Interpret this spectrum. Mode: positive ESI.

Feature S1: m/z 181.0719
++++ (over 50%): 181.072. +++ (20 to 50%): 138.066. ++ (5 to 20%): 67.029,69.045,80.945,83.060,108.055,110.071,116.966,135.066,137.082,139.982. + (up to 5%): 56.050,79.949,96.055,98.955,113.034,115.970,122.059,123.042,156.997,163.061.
[M+H]+ of C7H8N4O2; best candidate, uncertain: Theobromine, Cn1cnc2c1c(=O)[nH]c(=O)n2C. Confidence 0.60.
Fragment ions: 181.072 = C7H9N4O2+ precursor; 163.061 = C7H7N4O+ loss of H2O; 138.066 = C6H8N3O+ loss of HNCO; 137.082 = C6H9N4+ loss of CO2; 135.066 = C6H7N4+ loss of CH2O2; 122.059 = C5H6N4+•; 113.034 = C4H5N2O2+ loss of C3H4N2; 110.071 = C5H8N3+ loss of C2HNO2; 108.055 = C5H6N3+ loss of C2H3NO2; 96.055 = C4H6N3+ loss of C3H3NO2; 83.060 = C4H7N2+ loss of C3H2N2O2; 69.045 = C3H5N2+; 67.029 = C3H3N2+
Possible structures for C7H8N4O2 [M+H]+ (probability): Theobromine, Cn1cnc2c1c(=O)[nH]c(=O)n2C: 0.60; 1-methyl-7,8-dihydropteridine-2,4-dione, Cn1c2c(c(=O)[nH]c1=O)N=CCN2: 0.04; none of these: 0.36
